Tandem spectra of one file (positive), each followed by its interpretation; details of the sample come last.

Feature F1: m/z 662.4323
57.0340, 68 (C3H5O+)
59.0497, 132 (C3H7O+)
69.0338, 51 (C4H5O+)
73.0288, 140 (C3H5O2+)
74.0968, 108
85.0649, 92 (C5H9O+)
87.0445, 709 (C4H7O2+)
89.0602, 999 (C4H9O2+)
97.9375, 44
113.0596, 209 (C6H9O2+)
127.0751, 85 (C7H11O2+)
129.0904, 62 (C7H13O2+)
131.0703, 103 (C6H11O3+)
133.0860, 449 (C6H13O3+)
169.0269, 52
177.1121, 71 (C8H17O4+)
218.2155, 241
303.3282, 77
443.7254, 47
Call: Likely formula C30H60O14 ([M+NH4]+, ion C30H64NO14+). Eluted at 5.9 min.
Candidates for C30H60O14 [M+NH4]+, with the chance of each: C=CCOCCOCCOCCOCCOCCOCCOCCOCCOCCOCCOCCOCCOCCOC, p=0.18; COCCOCCOCCOCCOCCOCCOCCOCCOCCOCCOCCOCCC(=O)OC(C)(C)C, p=0.04; CCOC(=O)CCOCCOCCOCCOCCOCCOCCOCCOCCOCCOCCOCCOC(C)C, p=0.03; something else, p=0.75

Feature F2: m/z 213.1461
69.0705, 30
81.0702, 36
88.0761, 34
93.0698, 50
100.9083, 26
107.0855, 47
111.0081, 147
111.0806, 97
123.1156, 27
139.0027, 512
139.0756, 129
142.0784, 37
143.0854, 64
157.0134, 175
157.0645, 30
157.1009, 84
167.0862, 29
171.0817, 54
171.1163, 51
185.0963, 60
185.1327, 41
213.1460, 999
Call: Fragments with one fitting formula: 139.0756 C8H11O2+. Formula: undetermined. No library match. Eluted at 6.0 min.

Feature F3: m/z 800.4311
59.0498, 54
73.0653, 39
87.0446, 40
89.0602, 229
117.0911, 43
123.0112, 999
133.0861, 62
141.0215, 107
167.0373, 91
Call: Fragments with one fitting formula: 133.0861 C6H13O3+, 89.0602 C4H9O2+. Commonly read as 89.0602 (polyethylene glycol unit), though other structures fit. Formula: undetermined. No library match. Eluted at 6.0 min.

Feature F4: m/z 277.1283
105.0186, 81 (C3H5O4+)
115.0392, 65 (C5H7O3+)
129.0184, 135 (C5H5O4+)
133.0496, 284 (C5H9O4+)
139.0026, 59
157.0497, 999 (C7H9O4+)
231.1377, 33
Call: Tentatively Triethyl citrate, CCOC(=O)CC(O)(CC(=O)OCC)C(=O)OCC (C12H20O7, [M+H]+). Eluted at 6.0 min.
Candidates for C12H20O7 [M+H]+, with the chance of each: Triethyl citrate, CCOC(=O)CC(O)(CC(=O)OCC)C(=O)OCC, p=0.61; something else, p=0.39

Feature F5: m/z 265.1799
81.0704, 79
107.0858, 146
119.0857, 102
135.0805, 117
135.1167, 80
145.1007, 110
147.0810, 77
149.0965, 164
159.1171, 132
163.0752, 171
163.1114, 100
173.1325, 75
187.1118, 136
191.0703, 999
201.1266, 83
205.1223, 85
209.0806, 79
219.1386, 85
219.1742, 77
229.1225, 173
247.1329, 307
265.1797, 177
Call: Best ion formula, uncertain: C16H25O3+. This spectrum alone may not be enough to confirm it. Much of the strong signal is not assigned to this ion. Eluted at 6.0 min.

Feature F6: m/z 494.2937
74.0971, 258 (C4H12N+)
98.0968, 35
271.8387, 34
396.3258, 374 (C27H42NO+ (loss of H2O4S))
414.3366, 999 (C27H44NO2+ (loss of SO3))
494.2909, 74 (C27H44NO5S+ (precursor))
Call: Best ion formula, uncertain: C27H44NO5S+. Eluted at 6.0 min.

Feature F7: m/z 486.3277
59.0498, 596 (C3H7O+)
74.0971, 51
103.0393, 999 (C4H7O3+)
117.0549, 353 (C5H9O3+)
117.0913, 64 (C6H13O2+)
161.0812, 37
Call: Likely formula C22H44O10 ([M+NH4]+, ion C22H48NO10+). Likely class: Carboxylic acids and derivatives. Eluted at 6.0 min.
Candidates for C22H44O10 [M+NH4]+, with the chance of each: COCCOCCOCCOCCOCCOCCOCCOCCC(=O)OC(C)(C)C, p=0.22; CCOCCOCCOCCOCCOCCOCCOCCOCC(=O)OC(C)(C)C, p=0.07; COCCOCCCOCCOCCOCCOCCOCCOCC(=O)OC(C)(C)C (in silico), p=0.03; something else, p=0.68

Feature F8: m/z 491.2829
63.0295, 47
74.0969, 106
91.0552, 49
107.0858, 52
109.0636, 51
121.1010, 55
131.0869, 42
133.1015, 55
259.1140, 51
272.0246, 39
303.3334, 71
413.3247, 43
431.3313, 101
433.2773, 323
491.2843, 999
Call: Best ion formula, uncertain: C22H44NaO10+. This ion alone may not settle the call. Eluted at 6.1 min.

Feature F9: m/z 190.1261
57.0706, 162 (C4H9+)
78.0014, 199 (CH4NOS+)
86.0966, 60 (C5H12N+)
107.0850, 26 (C8H11+ (loss of CH9NOS))
111.8842, 25
134.0635, 340 (C5H12NOS+ (loss of C4H8))
144.0811, 28
148.0794, 39 (C6H14NOS+ (loss of C3H6))
149.0448, 44
160.1203, 23
167.0555, 160
169.0350, 63
169.0526, 71
190.1259, 999 (C9H20NOS+ (precursor))
Call: Likely formula C9H19NOS ([M+H]+, ion C9H20NOS+). Eluted at 6.1 min.

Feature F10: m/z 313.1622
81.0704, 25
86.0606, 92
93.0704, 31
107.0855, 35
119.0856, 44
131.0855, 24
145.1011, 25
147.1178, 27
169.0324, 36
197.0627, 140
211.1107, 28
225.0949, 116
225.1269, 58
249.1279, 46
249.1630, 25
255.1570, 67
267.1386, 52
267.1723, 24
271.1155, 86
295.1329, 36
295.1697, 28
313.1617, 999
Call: Best ion formula, uncertain: C14H26NaO6+. This ion alone may not settle the call. Eluted at 6.1 min.

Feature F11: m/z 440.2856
57.0342, 31
59.0498, 985 (C3H7O+)
74.0970, 81
97.0652, 33
115.0756, 124 (C6H11O2+)
117.0549, 999 (C5H9O3+)
131.0701, 42 (C6H11O3+)
Call: Likely formula C20H38O9 ([M+NH4]+, ion C20H42NO9+). Eluted at 6.1 min.

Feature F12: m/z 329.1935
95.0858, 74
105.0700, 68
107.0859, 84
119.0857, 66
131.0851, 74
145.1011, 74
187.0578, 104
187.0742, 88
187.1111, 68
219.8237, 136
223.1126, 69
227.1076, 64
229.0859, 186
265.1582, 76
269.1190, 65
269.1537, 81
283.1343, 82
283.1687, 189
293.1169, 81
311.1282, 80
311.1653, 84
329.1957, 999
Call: Fragments with one fitting formula: 145.1011 C11H13+, 119.0857 C9H11+, 107.0859 C8H11+, 105.0700 C8H9+, 95.0858 C7H11+. Formula: undetermined. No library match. Eluted at 6.1 min.

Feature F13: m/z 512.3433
57.0706, 118 (C4H9+)
59.0499, 60 (C3H7O+)
74.0970, 999 (C4H12N+)
89.0602, 236 (C4H9O2+)
131.0348, 64 (C5H7O4+)
131.0704, 52 (C6H11O3+)
133.0860, 149 (C6H13O3+)
165.0915, 176 (C10H13O2+)
220.0338, 78
231.0691, 74
239.0743, 75
257.0847, 185
275.0948, 36
Call: Best ion formula, uncertain: C24H50NO10+. This ion alone may not settle the call. Eluted at 6.2 min.

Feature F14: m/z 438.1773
57.0706, 103 (C4H9+)
62.9656, 40
74.0970, 710 (C4H12N+)
104.9284, 40
153.0700, 65 (C12H9+)
169.8331, 55
178.0777, 119 (C14H10+•)
180.0811, 389 (C13H10N+)
182.0824, 44 (C9H12NO3+)
190.0648, 332 (C14H8N+)
191.0728, 83
192.0677, 91
206.0839, 274 (C14H10N2+•)
207.0917, 999 (C14H11N2+)
235.0977, 651 (C14H11N4+)
306.1712, 91
Call: Best ion formula, uncertain: C22H24N5O5+. Eluted at 6.2 min.

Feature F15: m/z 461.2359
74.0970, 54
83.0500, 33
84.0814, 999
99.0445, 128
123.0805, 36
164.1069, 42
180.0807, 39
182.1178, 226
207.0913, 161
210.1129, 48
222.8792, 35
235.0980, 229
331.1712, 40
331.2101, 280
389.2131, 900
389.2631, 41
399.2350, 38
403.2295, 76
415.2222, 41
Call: Fragments with one fitting formula: 99.0445 C5H7O2+, 84.0814 C5H10N+, 74.0970 C4H12N+. Commonly read as 84.0814 (lysine or pipecolate immonium), though other structures fit. Formula: undetermined. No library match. Eluted at 6.2 min.

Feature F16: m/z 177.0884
55.0298, 65 (C2H3N2+)
56.0502, 26 (C3H6N+)
69.0453, 491 (C3H5N2+)
80.0249, 41 (C3H2N3+ (loss of C4H7N3))
82.0405, 35 (C3H4N3+ (loss of C4H5N3))
84.0562, 16
94.0405, 28 (C4H4N3+ (loss of C3H5N3))
96.0560, 202 (C4H6N3+ (loss of C3H3N3))
121.0511, 17
123.0667, 53 (C5H7N4+ (loss of C2H2N2))
128.9512, 17
131.0860, 21
136.0618, 25 (C5H6N5+ (loss of C2H3N))
148.0618, 47 (C6H6N5+ (loss of CH3N))
150.0775, 25 (C6H8N5+ (loss of HCN))
177.0884, 999 (C7H9N6+ (precursor))
Call: Likely formula C7H8N6 ([M+H]+, ion C7H9N6+). Eluted at 6.2 min.

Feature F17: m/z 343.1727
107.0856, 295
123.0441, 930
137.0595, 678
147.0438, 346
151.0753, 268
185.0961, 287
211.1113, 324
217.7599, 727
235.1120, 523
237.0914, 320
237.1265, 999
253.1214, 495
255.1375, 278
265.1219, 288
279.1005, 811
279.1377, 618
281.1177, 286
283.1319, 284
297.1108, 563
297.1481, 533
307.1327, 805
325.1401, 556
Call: Fragments with one fitting formula: 123.0441 C7H7O2+, 107.0856 C8H11+. Formula: undetermined. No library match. Eluted at 6.2 min.

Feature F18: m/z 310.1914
57.0706, 73 (C4H9+)
74.0971, 757 (C4H12N+)
192.0808, 60 (C14H10N+)
194.0965, 647 (C14H12N+)
237.1022, 999 (C15H13N2O+ (loss of C4H11N))
Call: Best ion formula, uncertain: C19H24N3O+. Eluted at 6.3 min.

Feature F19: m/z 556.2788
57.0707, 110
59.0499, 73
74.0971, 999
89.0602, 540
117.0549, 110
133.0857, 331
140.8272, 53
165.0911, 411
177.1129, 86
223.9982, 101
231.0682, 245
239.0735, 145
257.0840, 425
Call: Fragments with one fitting formula: 165.0911 C10H13O2+, 133.0857 C6H13O3+, 117.0549 C5H9O3+, 89.0602 C4H9O2+. Commonly read as 133.0857 (polyethylene glycol unit), 89.0602 (polyethylene glycol unit), though other structures fit. Formula: undetermined. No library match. Eluted at 6.3 min.

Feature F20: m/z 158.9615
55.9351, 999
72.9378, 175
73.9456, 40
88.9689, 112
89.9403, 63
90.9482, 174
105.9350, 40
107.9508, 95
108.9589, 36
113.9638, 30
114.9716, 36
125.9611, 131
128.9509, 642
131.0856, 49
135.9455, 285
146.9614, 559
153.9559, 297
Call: Reads as inorganic or metal-containing ion. Eluted at 6.3 min.

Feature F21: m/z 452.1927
74.0971, 319 (C4H12N+)
153.0695, 83 (C12H9+)
178.0773, 104 (C14H10+•)
180.0809, 390 (C13H10N+)
190.0652, 389 (C14H8N+)
192.0673, 80
205.0760, 36
206.0838, 227 (C14H10N2+•)
207.0919, 999 (C14H11N2+)
235.0978, 737
306.1700, 47
Call: Likely formula C23H25N5O5 ([M+H]+, ion C23H26N5O5+). Likely class: Carboxylic acids and derivatives. Eluted at 6.3 min.
Candidates for C23H25N5O5 [M+H]+, with the chance of each: CC(C)C(C(=O)O)N(Cc1ccc(-c2ccccc2-c2nn[nH]n2)cc1)C(=O)CCC(=O)O (in silico), p=0.12; something else, p=0.88

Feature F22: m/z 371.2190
59.0611, 55 (C2H7N2+)
60.0689, 54
61.0767, 394 (C2H9N2+)
87.0558, 90 (C3H7N2O+)
106.0655, 999 (C7H8N+)
132.0447, 36
192.1133, 179 (C10H14N3O+)
199.1231, 750 (C13H15N2+)
225.1023, 117 (C14H13N2O+)
241.1210, 48
285.1710, 467 (C16H21N4O+ (loss of C3H6N2O))
311.1501, 103 (C17H19N4O2+ (loss of C2H8N2))
Call: Tentatively CN(C)NC(=O)Nc1ccc(Cc2ccc(NC(=O)NN(C)C)cc2)cc1 (C19H26N6O2, [M+H]+). Likely class: Benzene and substituted derivatives. Eluted at 6.4 min.
Candidates for C19H26N6O2 [M+H]+, with the chance of each: CN(C)NC(=O)Nc1ccc(Cc2ccc(NC(=O)NN(C)C)cc2)cc1, p=0.54; CN(C)NC(=O)Nc1ccccc1Cc1ccccc1NC(=O)NN(C)C, p=0.05; something else, p=0.41

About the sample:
Source given for the study: environmental samples
Instrument: Q Exactive HF
Preparation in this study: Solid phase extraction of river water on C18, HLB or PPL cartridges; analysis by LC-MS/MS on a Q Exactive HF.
Material: river water dissolved organic matter
Extract: HLB solid phase extraction
Title: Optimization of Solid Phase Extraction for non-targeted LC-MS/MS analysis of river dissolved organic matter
Tags: DOM, River, Non-targeted metabolomics, SPE, LC-MS/MS
